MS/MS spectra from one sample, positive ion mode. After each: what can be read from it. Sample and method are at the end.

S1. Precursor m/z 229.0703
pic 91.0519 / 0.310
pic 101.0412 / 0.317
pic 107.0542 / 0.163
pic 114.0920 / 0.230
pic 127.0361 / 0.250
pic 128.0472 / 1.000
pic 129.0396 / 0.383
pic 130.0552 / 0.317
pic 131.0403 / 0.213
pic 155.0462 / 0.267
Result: No formula scored well. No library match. Eluted at 10.3 min.

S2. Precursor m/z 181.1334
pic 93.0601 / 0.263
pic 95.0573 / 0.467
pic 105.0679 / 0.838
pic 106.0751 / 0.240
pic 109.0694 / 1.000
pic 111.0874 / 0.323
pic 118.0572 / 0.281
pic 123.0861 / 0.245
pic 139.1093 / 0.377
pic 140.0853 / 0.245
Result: Ion formula probably C10H17N2O+. Some main peaks are unassigned, so the spectrum may be mixed. Eluted at 10.3 min.

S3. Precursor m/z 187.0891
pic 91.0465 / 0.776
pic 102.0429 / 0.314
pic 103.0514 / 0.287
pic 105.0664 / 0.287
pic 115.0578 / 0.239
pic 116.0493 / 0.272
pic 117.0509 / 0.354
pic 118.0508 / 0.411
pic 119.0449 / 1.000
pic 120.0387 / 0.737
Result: No formula scored well. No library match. Eluted at 10.4 min.

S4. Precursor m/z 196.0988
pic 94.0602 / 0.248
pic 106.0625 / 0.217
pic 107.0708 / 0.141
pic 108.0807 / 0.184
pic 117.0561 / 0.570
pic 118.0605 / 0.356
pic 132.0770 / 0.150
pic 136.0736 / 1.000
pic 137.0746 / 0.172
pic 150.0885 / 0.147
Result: Ion formula probably C10H14NO3+. This spectrum alone may not be enough to confirm it. Some main peaks are unassigned, so the spectrum may be mixed. Eluted at 10.4 min.

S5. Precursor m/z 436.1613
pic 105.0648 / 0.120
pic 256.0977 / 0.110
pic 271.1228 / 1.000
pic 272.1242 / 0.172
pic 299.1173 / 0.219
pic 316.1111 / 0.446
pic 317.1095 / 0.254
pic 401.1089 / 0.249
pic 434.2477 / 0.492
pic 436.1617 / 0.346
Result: Mass differences fit C6H12O6 to 256.0977. Low-mass fragments fit 105.0648 C3H9N2O2+. No formula scored well. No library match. Eluted at 10.6 min.

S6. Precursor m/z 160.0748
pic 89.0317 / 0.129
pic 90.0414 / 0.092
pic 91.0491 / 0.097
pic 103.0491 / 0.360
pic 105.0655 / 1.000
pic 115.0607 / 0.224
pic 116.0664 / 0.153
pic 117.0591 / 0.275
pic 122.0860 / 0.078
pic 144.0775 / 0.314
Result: Ion formula probably C10H10NO+. A better scan would help confirm this. Some main peaks are unassigned, so the spectrum may be mixed. Eluted at 10.6 min.

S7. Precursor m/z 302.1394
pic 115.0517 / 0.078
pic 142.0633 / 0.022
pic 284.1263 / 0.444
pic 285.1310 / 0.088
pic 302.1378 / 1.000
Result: [M+H]+ of C17H19NO4; a weak lead is Oxymorphone, CN1CCC23c4c5ccc(O)c4OC2C(=O)CCC3(O)C1C5 or something close to it. (p = 0.59). Eluted at 10.7 min.
Possible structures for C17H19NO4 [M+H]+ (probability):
  Oxymorphone, CN1CCC23c4c5ccc(O)c4OC2C(=O)CCC3(O)C1C5 43%
  O=C1CCC2(O)C3Cc4ccc(O)c5c4C2(CCCN3)C1O5 13%
  Noroxycodone, COc1ccc2c3c1OC1C(=O)CCC4(O)C(C2)NCCC314 5%
  other 39%
Annotated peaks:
  284.1263 = C17H18NO3+ (loss of H2O)
  302.1378 = C17H20NO4+ (precursor)

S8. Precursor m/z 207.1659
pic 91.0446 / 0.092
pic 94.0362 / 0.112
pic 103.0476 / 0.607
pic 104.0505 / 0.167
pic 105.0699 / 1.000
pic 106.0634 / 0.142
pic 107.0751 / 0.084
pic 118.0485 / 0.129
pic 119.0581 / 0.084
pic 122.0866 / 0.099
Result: No formula scored well. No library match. Eluted at 10.8 min.

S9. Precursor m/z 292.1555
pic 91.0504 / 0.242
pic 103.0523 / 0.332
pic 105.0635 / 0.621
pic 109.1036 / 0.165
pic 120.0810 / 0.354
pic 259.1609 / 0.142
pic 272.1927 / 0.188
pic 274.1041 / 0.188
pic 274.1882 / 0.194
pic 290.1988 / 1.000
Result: Low-mass fragments fit 120.0810 C8H10N+. No formula scored well. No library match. Eluted at 10.9 min.

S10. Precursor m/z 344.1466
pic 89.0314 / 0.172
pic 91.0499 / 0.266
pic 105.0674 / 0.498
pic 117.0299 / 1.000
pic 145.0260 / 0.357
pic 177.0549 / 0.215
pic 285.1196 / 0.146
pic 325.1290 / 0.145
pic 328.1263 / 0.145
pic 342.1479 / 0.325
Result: Ion formula probably C19H22NO5+. A better scan would help confirm this. Some main peaks are unassigned, so the spectrum may be mixed. Eluted at 11.0 min.

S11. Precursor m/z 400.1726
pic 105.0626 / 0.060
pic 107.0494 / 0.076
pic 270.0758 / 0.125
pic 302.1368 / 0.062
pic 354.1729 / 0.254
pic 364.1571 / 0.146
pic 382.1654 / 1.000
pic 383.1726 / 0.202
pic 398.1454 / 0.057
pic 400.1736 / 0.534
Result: Ranked ion formulas (unconfirmed): C20H27NNaO6+ (score 0.28, explains 70%). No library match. Eluted at 11.1 min.

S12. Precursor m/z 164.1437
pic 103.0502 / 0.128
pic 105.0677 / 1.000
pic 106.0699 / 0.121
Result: Ion formula probably C11H18N+. This spectrum alone may not be enough to confirm it. Some main peaks are unassigned, so the spectrum may be mixed. Eluted at 11.3 min.

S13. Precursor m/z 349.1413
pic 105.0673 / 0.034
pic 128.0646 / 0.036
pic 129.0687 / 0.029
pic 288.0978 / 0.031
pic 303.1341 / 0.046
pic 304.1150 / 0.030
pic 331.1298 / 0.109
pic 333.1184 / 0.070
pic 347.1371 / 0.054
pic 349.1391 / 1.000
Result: Mass differences fit H2O to 331.1298, CH2O2 to 303.1341. No formula scored well. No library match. Eluted at 11.4 min.

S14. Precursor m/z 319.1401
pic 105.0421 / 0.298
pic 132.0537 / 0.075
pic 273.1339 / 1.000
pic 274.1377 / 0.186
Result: Mass differences fit CH2O2 to 273.1339. Ranked ion formulas (unconfirmed): C15H19N4O4+ (score 0.36, explains 60%). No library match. Eluted at 11.4 min.

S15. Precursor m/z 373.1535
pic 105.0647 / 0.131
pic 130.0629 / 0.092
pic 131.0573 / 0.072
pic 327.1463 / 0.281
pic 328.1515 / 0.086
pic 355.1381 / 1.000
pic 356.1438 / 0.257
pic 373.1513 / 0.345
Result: Mass differences fit CH2O2 to 327.1463. Ranked ion formulas (unconfirmed): C18H21N4O5+ (score 0.08, explains 68%). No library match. Eluted at 11.4 min.

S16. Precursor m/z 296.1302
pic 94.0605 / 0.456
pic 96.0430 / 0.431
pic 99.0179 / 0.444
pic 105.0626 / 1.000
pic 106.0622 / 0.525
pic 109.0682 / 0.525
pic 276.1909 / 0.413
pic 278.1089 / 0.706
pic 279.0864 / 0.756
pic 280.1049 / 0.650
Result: Low-mass fragments fit 99.0179 C3H3N2O2+. No formula scored well. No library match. Eluted at 11.4 min.

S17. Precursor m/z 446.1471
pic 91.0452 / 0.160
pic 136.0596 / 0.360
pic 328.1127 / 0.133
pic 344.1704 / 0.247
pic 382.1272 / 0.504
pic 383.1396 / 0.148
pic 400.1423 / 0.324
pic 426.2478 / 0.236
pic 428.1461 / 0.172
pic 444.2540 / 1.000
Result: Mass differences fit CH2O2 to 400.1423. No formula scored well. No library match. Eluted at 11.5 min.

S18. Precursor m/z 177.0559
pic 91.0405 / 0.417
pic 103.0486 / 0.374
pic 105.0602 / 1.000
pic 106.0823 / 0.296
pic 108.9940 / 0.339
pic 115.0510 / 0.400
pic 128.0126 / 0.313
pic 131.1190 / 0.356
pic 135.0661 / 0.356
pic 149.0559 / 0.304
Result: Mass differences fit C5H8 to 108.9940. No formula scored well. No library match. Eluted at 11.5 min.

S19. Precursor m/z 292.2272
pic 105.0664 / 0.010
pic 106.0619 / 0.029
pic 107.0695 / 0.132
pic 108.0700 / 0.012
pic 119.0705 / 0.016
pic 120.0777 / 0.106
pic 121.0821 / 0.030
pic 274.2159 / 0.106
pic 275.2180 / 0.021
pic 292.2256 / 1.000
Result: The ion is C18H30NO2+. A better scan would help confirm this. Eluted at 11.6 min.

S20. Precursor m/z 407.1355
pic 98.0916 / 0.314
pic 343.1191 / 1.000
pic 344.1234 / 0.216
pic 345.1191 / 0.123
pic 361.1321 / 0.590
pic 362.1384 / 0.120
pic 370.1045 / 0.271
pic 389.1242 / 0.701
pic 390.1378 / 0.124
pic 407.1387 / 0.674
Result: Mass differences fit H2O to 389.1242, CH2O2 to 361.1321. Ranked ion formulas (unconfirmed): C19H21F2N4O2S+ (score 0.60, explains 77%). Top candidate: [M+H]+ of C19H20F2N4O2S. Under C19H21F2N4O2S+: fragments: 389.1242 C19H19F2N4OS+, 361.1321 C18H19F2N4S+. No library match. Eluted at 11.6 min.

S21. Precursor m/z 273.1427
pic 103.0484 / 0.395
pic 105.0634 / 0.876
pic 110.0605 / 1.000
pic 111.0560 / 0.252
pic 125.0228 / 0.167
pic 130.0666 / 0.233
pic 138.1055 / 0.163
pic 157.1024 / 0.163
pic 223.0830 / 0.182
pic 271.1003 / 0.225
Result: Low-mass fragments fit 157.1024 C12H13+. No formula scored well. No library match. Eluted at 11.6 min.

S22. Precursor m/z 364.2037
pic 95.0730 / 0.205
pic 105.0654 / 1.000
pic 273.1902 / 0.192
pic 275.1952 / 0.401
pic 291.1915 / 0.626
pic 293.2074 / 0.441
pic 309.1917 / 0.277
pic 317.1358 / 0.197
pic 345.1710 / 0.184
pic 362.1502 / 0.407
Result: Low-mass fragments fit 105.0654 C3H9N2O2+. No formula scored well. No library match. Eluted at 11.6 min.

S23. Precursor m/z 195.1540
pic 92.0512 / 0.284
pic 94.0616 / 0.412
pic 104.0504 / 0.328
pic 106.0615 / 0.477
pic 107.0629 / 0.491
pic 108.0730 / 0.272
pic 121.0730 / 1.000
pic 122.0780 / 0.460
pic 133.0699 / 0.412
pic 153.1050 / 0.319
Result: No formula scored well. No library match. Eluted at 11.7 min.

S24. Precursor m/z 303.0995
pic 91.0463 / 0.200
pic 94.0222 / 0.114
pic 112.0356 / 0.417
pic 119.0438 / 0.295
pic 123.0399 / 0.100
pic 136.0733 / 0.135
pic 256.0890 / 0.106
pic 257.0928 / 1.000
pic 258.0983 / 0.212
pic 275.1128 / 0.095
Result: Mass differences fit CH2O2 to 257.0928. No formula scored well. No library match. Eluted at 11.7 min.

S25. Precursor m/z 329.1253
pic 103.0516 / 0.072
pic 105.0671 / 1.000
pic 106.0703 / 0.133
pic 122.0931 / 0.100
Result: Ranked ion formulas (unconfirmed): C16H17N4O4+ (score 0.12, explains 71%). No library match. Eluted at 11.7 min.

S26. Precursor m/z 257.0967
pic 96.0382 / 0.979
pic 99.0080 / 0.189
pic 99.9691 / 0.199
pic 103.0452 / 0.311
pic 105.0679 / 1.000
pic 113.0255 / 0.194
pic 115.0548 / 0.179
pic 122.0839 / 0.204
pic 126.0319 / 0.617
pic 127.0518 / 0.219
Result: Low-mass fragments fit 99.0080 C4H3O3+. No formula scored well. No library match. Eluted at 11.7 min.

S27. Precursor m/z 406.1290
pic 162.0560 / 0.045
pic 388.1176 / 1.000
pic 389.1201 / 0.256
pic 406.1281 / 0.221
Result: Mass differences fit H2O to 388.1176. Ranked ion formulas (unconfirmed): C15H24N3O8S+ (score 0.18, explains 76%). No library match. Eluted at 11.8 min.

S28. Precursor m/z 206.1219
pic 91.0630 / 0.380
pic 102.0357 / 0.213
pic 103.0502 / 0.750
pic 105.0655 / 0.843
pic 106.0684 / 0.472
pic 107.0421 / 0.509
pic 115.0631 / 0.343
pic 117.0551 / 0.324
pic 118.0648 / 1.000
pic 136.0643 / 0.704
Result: No formula scored well. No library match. Eluted at 11.8 min.

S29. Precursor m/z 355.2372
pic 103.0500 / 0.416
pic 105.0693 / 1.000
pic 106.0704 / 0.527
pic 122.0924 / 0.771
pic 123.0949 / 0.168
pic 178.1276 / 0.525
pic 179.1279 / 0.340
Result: The ion is C22H31N2O2+. Some main peaks are unassigned, so the spectrum may be mixed. Eluted at 11.8 min.

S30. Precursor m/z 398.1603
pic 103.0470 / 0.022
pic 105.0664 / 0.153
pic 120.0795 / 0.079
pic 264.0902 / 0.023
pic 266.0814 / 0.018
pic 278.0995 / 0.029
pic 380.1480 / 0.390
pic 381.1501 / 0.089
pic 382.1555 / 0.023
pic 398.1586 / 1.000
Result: Ion formula probably C22H24NO6+. (p = 0.58). Eluted at 11.9 min.
Annotated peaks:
  266.0814 = C16H12NO3+ (loss of C6H12O3)
  380.1480 = C22H22NO5+ (loss of H2O)
  398.1586 = C22H24NO6+ (precursor)

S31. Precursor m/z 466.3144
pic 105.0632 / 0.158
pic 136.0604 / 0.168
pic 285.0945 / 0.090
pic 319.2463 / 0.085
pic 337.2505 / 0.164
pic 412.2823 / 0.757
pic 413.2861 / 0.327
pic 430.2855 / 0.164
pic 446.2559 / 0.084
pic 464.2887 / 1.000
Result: Ion formula probably C26H44NO6+. A better scan would help confirm this. Eluted at 11.9 min.

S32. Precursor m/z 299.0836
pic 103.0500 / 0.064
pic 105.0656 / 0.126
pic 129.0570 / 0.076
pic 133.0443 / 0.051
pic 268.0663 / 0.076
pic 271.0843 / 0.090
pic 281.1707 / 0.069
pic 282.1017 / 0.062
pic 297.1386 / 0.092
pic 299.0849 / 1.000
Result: Low-mass fragments fit 105.0656 C3H9N2O2+, 103.0500 C3H7N2O2+. No formula scored well. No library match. Eluted at 12.0 min.

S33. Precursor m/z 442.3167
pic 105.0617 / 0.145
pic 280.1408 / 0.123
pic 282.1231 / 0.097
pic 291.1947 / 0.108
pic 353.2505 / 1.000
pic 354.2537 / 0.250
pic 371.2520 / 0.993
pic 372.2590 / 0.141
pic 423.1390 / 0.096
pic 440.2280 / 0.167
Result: Ion C24H44NO6+, likely [M+NH4]+ of C24H40O6; structure open. Eluted at 12.1 min.

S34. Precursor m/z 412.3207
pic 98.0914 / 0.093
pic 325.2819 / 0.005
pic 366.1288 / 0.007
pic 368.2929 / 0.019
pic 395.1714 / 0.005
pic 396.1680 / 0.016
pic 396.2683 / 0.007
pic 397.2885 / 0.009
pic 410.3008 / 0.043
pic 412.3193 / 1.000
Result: Ion formula probably C27H42NO2+. Another ion of the same compound would help confirm this. Eluted at 12.2 min.

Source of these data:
Organism: Niallia circulans
MS platform: micrOTOF-Q II
Preparation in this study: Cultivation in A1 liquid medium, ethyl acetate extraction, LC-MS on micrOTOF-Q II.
Study design: Marine bacterial isolates were grown in A1 liquid medium and extracted with ethyl acetate for molecular networking. The runs cover different isolates plus a medium control.
Extract: ethyl acetate
Medium: A1 liquid medium
Material: culture extract
Project: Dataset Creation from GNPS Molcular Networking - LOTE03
Keywords: Marine, Bacteria
